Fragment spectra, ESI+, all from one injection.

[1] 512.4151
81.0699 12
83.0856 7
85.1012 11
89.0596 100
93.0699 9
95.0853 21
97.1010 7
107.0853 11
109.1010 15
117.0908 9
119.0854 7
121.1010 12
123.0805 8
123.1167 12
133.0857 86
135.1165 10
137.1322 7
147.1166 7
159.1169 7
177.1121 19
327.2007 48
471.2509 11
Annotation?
Tentatively Dodecylheptaglycol, CCCCCCCCCCCCOCCOCCOCCOCCOCCOCCOCCO or a related isomer (C26H54O8, [M+NH4]+). Likely class: Organooxygen compounds. Estimated probability 0.50. Elutes at 645 s.
Possible structures for C26H54O8 [M+NH4]+ (probability): Dodecylheptaglycol, CCCCCCCCCCCCOCCOCCOCCOCCOCCOCCOCCO 0.22; not listed 0.78

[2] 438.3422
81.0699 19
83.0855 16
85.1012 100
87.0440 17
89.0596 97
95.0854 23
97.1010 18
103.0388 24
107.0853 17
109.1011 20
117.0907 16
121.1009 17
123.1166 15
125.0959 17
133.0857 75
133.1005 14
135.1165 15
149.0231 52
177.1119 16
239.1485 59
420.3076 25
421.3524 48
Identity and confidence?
Ion C22H48NO7+, likely [M+NH4]+ of C22H44O7; structure open. This scan alone may not settle the call. Estimated probability 0.86. Elutes at 646 s.
Possible structures for C22H44O7 [M+NH4]+ (probability): 3,6,9,12,15-Pentaoxaheptacosanoicacid, CCCCCCCCCCCCOCCOCCOCCOCCOCC(=O)O 0.25; not listed 0.75

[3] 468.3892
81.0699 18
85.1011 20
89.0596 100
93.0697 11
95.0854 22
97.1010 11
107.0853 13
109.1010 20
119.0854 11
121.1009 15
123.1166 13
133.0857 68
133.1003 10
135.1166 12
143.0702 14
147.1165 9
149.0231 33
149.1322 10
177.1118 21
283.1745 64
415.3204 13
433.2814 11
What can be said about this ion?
Ion formula probably C24H54NO7+. Estimated probability 0.58. Elutes at 647 s.
Possible structures for C24H50O7 [M+NH4]+ (probability): Hexaethylene glycol monododecyl ether, CCCCCCCCCCCCOCCOCCOCCOCCOCCOCCO 0.20; CC(C)CC(C)CC(OCCOCCOCCOCCOCCOCCO)C(C)(C)C 0.03; not listed 0.77

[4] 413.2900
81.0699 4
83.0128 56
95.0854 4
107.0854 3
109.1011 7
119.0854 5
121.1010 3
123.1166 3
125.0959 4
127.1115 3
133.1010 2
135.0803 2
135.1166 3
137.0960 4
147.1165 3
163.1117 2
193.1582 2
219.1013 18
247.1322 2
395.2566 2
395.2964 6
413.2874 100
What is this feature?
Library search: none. Tentative formulas, best first: C23H41O6+ 0.58. The first would be C23H40O6 as [M+H]+. By mass alone: 137.0960 C9H13O+, 127.1115 C8H15O+, 125.0959 C8H13O+, 119.0854 C9H11+, 109.1011 C8H13+, 95.0854 C7H11+, 83.0128 C4H3O2+, 81.0699 C6H9+. Elutes at 647 s.

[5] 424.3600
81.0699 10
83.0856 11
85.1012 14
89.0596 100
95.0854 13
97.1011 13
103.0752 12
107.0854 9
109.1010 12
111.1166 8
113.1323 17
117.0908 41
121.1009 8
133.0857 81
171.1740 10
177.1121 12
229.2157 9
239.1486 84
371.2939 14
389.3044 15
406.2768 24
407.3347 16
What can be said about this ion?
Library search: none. Formula: undetermined. By mass alone: 117.0908 C6H13O2+, 113.1323 C8H17+, 109.1010 C8H13+, 103.0752 C5H11O2+, 97.1011 C7H13+, 95.0854 C7H11+, 89.0596 C4H9O2+, 85.1012 C6H13+. Elutes at 647 s.

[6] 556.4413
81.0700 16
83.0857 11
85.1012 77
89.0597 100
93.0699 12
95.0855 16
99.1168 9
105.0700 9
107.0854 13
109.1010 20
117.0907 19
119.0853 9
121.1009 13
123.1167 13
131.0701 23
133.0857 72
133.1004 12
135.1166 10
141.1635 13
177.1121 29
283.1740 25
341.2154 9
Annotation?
Tentatively Octaethylene glycol monododecyl ether, CCCCCCCCCCCCOCCOCCOCCOCCOCCOCCOCCOCCO or a related isomer (C28H58O9, [M+NH4]+). Likely class: Organooxygen compounds. Estimated probability 0.52. Elutes at 648 s.
Possible structures for C28H58O9 [M+NH4]+ (probability): CCCCCCCCCCOCC(C)OCC(C)OCCOCCOCCOCCOCCOCCO 0.30; Octaethylene glycol monododecyl ether, CCCCCCCCCCCCOCCOCCOCCOCCOCCOCCOCCOCCO 0.12; not listed 0.58

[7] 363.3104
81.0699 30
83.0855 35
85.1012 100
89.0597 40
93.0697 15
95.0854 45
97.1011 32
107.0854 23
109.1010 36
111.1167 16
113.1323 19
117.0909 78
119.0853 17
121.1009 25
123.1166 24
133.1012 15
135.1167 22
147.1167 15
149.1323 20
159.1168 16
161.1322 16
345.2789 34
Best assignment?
Ion C20H43O5+, likely [M+H]+ of C20H42O5; structure open. Estimated probability 0.78. Elutes at 649 s.

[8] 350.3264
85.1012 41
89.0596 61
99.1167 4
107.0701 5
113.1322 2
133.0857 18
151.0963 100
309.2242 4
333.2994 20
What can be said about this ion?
Tentatively 2-[2-(2-tridecoxyethoxy)ethoxy]ethanol, CCCCCCCCCCCCCOCCOCCOCCO or a related isomer (C19H40O4, [M+NH4]+). Likely class: Organooxygen compounds. Estimated probability 0.57. Elutes at 652 s.
Possible structures for C19H40O4 [M+NH4]+ (probability): 2-[2-(2-tridecoxyethoxy)ethoxy]ethanol, CCCCCCCCCCCCCOCCOCCOCCO 0.57; not listed 0.43

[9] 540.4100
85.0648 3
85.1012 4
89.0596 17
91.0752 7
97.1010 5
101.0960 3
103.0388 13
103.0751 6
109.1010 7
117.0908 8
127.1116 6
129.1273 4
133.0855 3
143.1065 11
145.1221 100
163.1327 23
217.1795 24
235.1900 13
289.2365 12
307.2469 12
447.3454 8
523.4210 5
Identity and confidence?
Ion C27H58NO9+, likely [M+NH4]+ of C27H54O9; structure open. Estimated probability 0.77. Elutes at 652 s.

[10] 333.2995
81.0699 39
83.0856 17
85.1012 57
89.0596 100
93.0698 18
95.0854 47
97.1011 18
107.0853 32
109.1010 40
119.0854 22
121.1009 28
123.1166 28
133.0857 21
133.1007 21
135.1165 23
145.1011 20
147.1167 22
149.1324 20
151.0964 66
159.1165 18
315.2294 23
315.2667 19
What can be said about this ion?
Tentatively 2-[2-(2-tridecoxyethoxy)ethoxy]ethanol, CCCCCCCCCCCCCOCCOCCOCCO or a related isomer (C19H40O4, [M+H]+). Likely class: Organooxygen compounds. Estimated probability 0.50. Elutes at 653 s.
Possible structures for C19H40O4 [M+H]+ (probability): 2-[2-(2-tridecoxyethoxy)ethoxy]ethanol, CCCCCCCCCCCCCOCCOCCOCCO 0.41; not listed 0.59

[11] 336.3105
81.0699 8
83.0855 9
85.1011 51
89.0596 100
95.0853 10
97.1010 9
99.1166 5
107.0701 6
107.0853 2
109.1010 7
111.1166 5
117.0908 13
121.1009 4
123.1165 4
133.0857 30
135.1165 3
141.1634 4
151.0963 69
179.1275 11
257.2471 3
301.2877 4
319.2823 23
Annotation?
Likely Triethylene Glycol Monododecyl Ether, CCCCCCCCCCCCOCCOCCOCCO or a close isomer (C18H38O4, [M+NH4]+). Estimated probability 0.77. Elutes at 653 s.
Possible structures for C18H38O4 [M+NH4]+ (probability): Triethylene Glycol Monododecyl Ether, CCCCCCCCCCCCOCCOCCOCCO 0.77; 2-[2-[2-(3-methylundecoxy)ethoxy]ethoxy]ethanol, CCCCCCCCC(C)CCOCCOCCOCCO 0.03; not listed 0.20

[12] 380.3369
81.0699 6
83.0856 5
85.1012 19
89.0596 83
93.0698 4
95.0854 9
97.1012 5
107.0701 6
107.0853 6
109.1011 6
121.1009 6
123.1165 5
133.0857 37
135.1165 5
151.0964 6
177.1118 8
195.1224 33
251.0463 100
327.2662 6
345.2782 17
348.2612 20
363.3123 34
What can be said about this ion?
The ion is C20H46NO5+. Likely class: Organooxygen compounds. Estimated probability 0.99. Elutes at 654 s.

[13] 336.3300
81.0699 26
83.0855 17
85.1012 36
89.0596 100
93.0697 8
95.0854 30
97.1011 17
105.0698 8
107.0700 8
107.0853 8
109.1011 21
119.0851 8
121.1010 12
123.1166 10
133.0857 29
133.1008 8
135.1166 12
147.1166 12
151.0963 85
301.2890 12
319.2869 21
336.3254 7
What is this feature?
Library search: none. Formula: undetermined. By mass alone: 135.1166 C10H15+, 109.1011 C8H13+, 97.1011 C7H13+, 95.0854 C7H11+, 89.0596 C4H9O2+, 85.1012 C6H13+, 83.0855 C6H11+, 81.0699 C6H9+. Elutes at 654 s.

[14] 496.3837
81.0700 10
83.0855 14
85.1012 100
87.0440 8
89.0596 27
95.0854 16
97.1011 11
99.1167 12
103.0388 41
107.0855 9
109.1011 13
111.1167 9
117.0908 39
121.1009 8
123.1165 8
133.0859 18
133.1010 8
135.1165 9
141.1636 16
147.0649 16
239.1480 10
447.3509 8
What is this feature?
Ion C25H54NO8+, likely [M+NH4]+ of C25H50O8; structure open. This scan alone may not settle the call. Estimated probability 0.88. Elutes at 656 s.

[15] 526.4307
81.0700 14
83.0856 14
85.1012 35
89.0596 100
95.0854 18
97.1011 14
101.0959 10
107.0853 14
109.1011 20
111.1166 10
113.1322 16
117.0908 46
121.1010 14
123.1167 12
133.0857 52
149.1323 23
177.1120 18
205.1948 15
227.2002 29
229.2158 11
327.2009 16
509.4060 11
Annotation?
Ion C27H60NO8+, likely [M+NH4]+ of C27H56O8; structure open. Likely class: Organooxygen compounds. Estimated probability 0.75. Elutes at 656 s.
Possible structures for C27H56O8 [M+NH4]+ (probability): CCCCCCCCCCCCCOCCOCCOCCOCCOCCOCCOCCO 0.29; CCCCCCCCC(CCCC)OCCOCCOCCOCCOCCOCCOCCO 0.04; CC(C)CCCCCCCCCCOCCOCCOCCOCCOCCOCCOCCO 0.03; not listed 0.64

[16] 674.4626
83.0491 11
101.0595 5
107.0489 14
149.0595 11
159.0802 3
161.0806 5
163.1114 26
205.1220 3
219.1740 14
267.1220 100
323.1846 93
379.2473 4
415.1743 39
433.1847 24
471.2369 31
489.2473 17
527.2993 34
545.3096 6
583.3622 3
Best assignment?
Likely CC(C)(C)c1cc(CCC(=O)OCC(CO)(CO)COC(=O)CCc2cc(C(C)(C)C)c(O)c(C(C)(C)C)c2)cc(C(C)(C)C)c1O (C39H60O8, [M+NH4]+). Likely class: Benzene and substituted derivatives. Estimated probability 0.77. Elutes at 658 s.
Possible structures for C39H60O8 [M+NH4]+ (probability): CC(C)(C)c1cc(CCC(=O)OCC(CO)(CO)COC(=O)CCc2cc(C(C)(C)C)c(O)c(C(C)(C)C)c2)cc(C(C)(C)C)c1O 0.77; not listed 0.23

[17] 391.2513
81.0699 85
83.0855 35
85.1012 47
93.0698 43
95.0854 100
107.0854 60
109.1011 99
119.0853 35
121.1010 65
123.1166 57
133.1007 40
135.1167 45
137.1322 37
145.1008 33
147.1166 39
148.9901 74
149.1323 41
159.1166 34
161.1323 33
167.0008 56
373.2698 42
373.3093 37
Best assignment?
Ion C20H39O5S+, likely [M+H]+ of C20H38O5S; structure open. This scan alone may not settle the call. Estimated probability 0.79. Elutes at 658 s.
Possible structures for C20H38O5S [M+H]+ (probability): CCCCC(CC)COC(=O)CS(=O)CC(=O)OCC(CC)CCCC (in silico) 0.09; bis(2-ethylhexyl) 2-hydroxysulfanylbutanedioate, CCCCC(CC)COC(=O)CC(SO)C(=O)OCC(CC)CCCC 0.03; not listed 0.88

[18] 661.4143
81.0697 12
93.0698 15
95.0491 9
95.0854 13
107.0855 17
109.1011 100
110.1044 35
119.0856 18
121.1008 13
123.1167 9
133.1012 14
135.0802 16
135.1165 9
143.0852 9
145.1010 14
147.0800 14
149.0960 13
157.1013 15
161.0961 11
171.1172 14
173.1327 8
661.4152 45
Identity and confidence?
Ion C33H58N4NaO8+, likely [M+Na]+ of C33H58N4O8; structure open. Likely class: Peptidomimetics. This scan alone may not settle the call. Estimated probability 0.80. Elutes at 659 s.
Possible structures for C33H58N4O8 [M+Na]+ (probability): Sporidesmolide-I, CC(C)CC1N=C(O)C(C(C)C)N=C(O)C(C(C)C)OC(=O)C(CC(C)C)N(C)C(=O)C(C(C)C)N=C(O)C(C(C)C)OC1=O 0.12; CC(C)CC1NC(=O)C(C(C)C)NC(=O)CC(C)COC(=O)C(CC(C)C)N(C)C(=O)C(C(C)C)NC(=O)C(C(C)C)OC1=O 0.10; not listed 0.78

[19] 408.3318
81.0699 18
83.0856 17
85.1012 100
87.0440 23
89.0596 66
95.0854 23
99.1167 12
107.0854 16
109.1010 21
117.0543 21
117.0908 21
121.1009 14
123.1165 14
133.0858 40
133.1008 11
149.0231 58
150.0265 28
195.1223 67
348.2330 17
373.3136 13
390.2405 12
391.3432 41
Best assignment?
Ion C21H46NO6+, likely [M+NH4]+ of C21H42O6; structure open. Estimated probability 0.79. Elutes at 659 s.

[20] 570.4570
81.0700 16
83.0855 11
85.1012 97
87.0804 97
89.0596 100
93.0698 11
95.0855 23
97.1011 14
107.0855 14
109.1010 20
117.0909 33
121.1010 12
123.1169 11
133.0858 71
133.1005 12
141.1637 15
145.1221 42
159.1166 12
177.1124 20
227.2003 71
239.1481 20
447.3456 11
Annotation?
Ion formula probably C29H64NO9+. Estimated probability 0.89. Elutes at 660 s.

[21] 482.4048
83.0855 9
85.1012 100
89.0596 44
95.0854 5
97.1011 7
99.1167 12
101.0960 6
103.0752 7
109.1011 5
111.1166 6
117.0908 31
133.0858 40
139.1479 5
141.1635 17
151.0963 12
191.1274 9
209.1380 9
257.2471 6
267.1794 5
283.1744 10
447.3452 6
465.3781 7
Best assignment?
Tentatively CCCCCCCCCCCCCOCCOCCOCCOCCOCCOCCO or a related isomer (C25H52O7, [M+NH4]+). Likely class: Organooxygen compounds. Estimated probability 0.51. Elutes at 661 s.

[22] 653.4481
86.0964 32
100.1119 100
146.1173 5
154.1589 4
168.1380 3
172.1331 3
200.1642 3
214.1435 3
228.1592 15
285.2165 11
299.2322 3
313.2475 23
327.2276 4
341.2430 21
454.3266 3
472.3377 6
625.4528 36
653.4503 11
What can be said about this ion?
Tentatively Sporidesmolide II, CCC(C)C1N=C(O)C(C(C)C)OC(=O)C(CC(C)C)N(C)C(=O)C(C(C)C)N=C(O)C(C(C)C)OC(=O)C(CC(C)C)N=C1O or a related isomer (C34H60N4O8, [M+H]+). Likely class: Peptidomimetics. Estimated probability 0.62. Elutes at 661 s.
Possible structures for C34H60N4O8 [M+H]+ (probability): Sporidesmolide II, CCC(C)C1N=C(O)C(C(C)C)OC(=O)C(CC(C)C)N(C)C(=O)C(C(C)C)N=C(O)C(C(C)C)OC(=O)C(CC(C)C)N=C1O 0.62; CC(C)CC1NC(=O)C(C(C)C)NC(=O)C(C(C)C)OC(=O)C(CC(C)C)N(C)C(=O)C(C(C)C)NC(=O)C(CC(C)C)OC1=O 0.08; not listed 0.30
